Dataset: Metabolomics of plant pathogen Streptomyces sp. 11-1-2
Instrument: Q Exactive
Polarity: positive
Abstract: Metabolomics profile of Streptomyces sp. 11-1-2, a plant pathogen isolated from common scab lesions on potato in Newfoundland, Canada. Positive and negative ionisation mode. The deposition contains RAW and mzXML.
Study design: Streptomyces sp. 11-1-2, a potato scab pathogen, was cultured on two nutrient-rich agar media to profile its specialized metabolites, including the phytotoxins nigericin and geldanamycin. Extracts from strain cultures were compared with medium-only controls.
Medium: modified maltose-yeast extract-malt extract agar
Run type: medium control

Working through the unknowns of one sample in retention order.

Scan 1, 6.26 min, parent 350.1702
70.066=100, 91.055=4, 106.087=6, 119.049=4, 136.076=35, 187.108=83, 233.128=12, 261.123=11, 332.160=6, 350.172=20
Tentatively Tyr-Pro-Ala, CC(NC(=O)C1CCCN1C(=O)C(N)Cc1ccc(O)cc1)C(=O)O or a related isomer (C17H23N3O5, [M+H]+). Confidence 0.64.
Possible structures for C17H23N3O5 [M+H]+ (probability): Tyr-Pro-Ala, CC(NC(=O)C1CCCN1C(=O)C(N)Cc1ccc(O)cc1)C(=O)O (0.64) | none of these (0.36)
Assigned peaks: 70.066: C4H8N+ | 91.055: C7H7+ | 106.087: C4H12NO2+ | 119.049: C8H7O+ | 136.076: C8H10NO+ | 187.108: C8H15N2O3+ | 233.128: C13H17N2O2+ | 261.123: C14H17N2O3+ | 332.160: C17H22N3O4+ | 350.172: C17H24N3O5+ precursor

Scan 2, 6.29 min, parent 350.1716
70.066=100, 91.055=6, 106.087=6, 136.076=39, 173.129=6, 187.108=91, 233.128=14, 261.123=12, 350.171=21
Tentatively Tyr-Pro-Ala, CC(NC(=O)C1CCCN1C(=O)C(N)Cc1ccc(O)cc1)C(=O)O or a related isomer (C17H23N3O5, [M+H]+). Confidence 0.64.
Possible structures for C17H23N3O5 [M+H]+ (probability): Tyr-Pro-Ala, CC(NC(=O)C1CCCN1C(=O)C(N)Cc1ccc(O)cc1)C(=O)O (0.64) | none of these (0.36)
Assigned peaks: 70.066: C4H8N+ | 91.055: C7H7+ | 106.087: C4H12NO2+ | 136.076: C8H10NO+ | 173.129: C8H17N2O2+ | 187.108: C8H15N2O3+ | 233.128: C13H17N2O2+ | 261.123: C14H17N2O3+ | 350.171: C17H24N3O5+ precursor

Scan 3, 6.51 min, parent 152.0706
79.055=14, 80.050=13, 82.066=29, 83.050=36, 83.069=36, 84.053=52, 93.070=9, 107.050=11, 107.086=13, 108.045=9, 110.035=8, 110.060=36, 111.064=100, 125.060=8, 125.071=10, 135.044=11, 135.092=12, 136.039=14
Ion formula C8H10NO2+; adduct and structure open. Much of the strong signal is not assigned to this ion.

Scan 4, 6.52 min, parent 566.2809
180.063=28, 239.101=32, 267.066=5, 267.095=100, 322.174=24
C24H41N5NaO9+; most likely C24H41N5O9 as [M+Na]+. No structure assigned. Another ion of the same compound would help confirm this. Confidence 0.88.
Assigned peaks: 180.063: C7H11NNaO3+ | 239.101: C9H16N2NaO4+ | 267.095: C10H16N2NaO5+ | 322.174: C14H25N3NaO4+

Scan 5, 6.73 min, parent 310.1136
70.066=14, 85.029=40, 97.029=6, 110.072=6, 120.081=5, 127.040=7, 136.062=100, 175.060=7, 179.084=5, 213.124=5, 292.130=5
Tentatively CC(=O)OC1C(CO)OC(n2cnc3c(N)ncnc32)C1O or a related isomer (C12H15N5O5, [M+H]+). Confidence 0.51.
Possible structures for C12H15N5O5 [M+H]+ (probability): CC(=O)OC1C(O)C(CO)OC1n1cnc2c(N)ncnc21 (0.24) | CC(=O)OC1C(CO)OC(n2cnc3c(N)ncnc32)C1O (0.16) | none of these (0.60)
Assigned peaks: 70.066: C4H8N+ | 85.029: C4H5O2+ | 97.029: C5H5O2+ | 110.072: C5H8N3+ | 120.081: C8H10N+ | 127.040: C6H7O3+ | 136.062: C5H6N5+ | 175.060: C7H11O5+

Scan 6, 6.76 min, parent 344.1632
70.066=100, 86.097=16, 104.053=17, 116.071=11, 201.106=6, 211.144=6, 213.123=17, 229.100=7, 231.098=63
Tentatively Met-Pro-Pro, CSCCC(N)C(=O)N1CCCC1C(=O)N1CCCC1C(=O)O or a related isomer (C15H25N3O4S, [M+H]+). Confidence 0.53.
Possible structures for C15H25N3O4S [M+H]+ (probability): Met-Pro-Pro, CSCCC(N)C(=O)N1CCCC1C(=O)N1CCCC1C(=O)O (0.53) | none of these (0.47)
Assigned peaks: 70.066: C4H8N+ | 86.097: C5H12N+ | 104.053: C4H10NS+ | 116.071: C5H10NO2+ | 201.106: C9H17N2OS+ | 211.144: C11H19N2O2+ | 213.123: C10H17N2O3+ | 229.100: C10H17N2O2S+

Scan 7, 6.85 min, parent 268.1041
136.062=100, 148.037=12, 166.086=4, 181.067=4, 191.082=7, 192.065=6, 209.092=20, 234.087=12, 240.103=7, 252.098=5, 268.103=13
Ion formula probably C10H14N5O4+. The call may need more than this one scan. Confidence 0.79.
Possible structures for C10H13N5O4 [M+H]+ (probability): Adenosine, Nc1ncnc2c1ncn2C1OC(CO)C(O)C1O (0.47) | none of these (0.53)
Assigned peaks: 136.062: C5H6N5+ | 268.103: C10H14N5O4+ precursor

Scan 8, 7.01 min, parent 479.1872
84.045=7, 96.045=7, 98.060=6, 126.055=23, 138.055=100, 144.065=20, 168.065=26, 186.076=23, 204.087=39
Likely (NAG)(NAM)-None, CC(=O)NC1C(OC2C(CO)OC(O)C(NC(C)=O)C2OC(C)C(=O)O)OC(CO)C(O)C1O or a close isomer (C19H32N2O13, [M+H-H2O]+). Class: Organooxygen compounds. Confidence 0.82.
Possible structures (probability): (NAG)(NAM)-None, CC(=O)NC1C(OC2C(CO)OC(O)C(NC(C)=O)C2OC(C)C(=O)O)OC(CO)C(O)C1O as [M+H-H2O]+ (0.24) | (NAG)(anNAM)-None, CC(=O)NC1C(OC2C3COC(O3)C(NC(C)=O)C2OC(C)C(=O)O)OC(CO)C(O)C1O as [M+H]+ (0.07) | beta-MurNAc-(1->4)-GlcpNAc, CC(=O)NC1C(O)OC(CO)C(OC2OC(CO)C(O)C(OC(C)C(=O)O)C2NC(C)=O)C1O as [M+H-H2O]+ (0.07) | CC(=O)NC1C(OC(=O)C(C)OC2C(O)C(CO)OC(O)C2NC(C)=O)OC(CO)C(O)C1O as [M+H-H2O]+ (0.03) | none of these (0.59)
Assigned peaks: 84.045: C4H6NO+ | 96.045: C5H6NO+ | 98.060: C5H8NO+ | 126.055: C6H8NO2+ | 138.055: C7H8NO2+ | 144.065: C6H10NO3+ | 168.065: C8H10NO3+ | 186.076: C8H12NO4+ | 204.087: C8H14NO5+
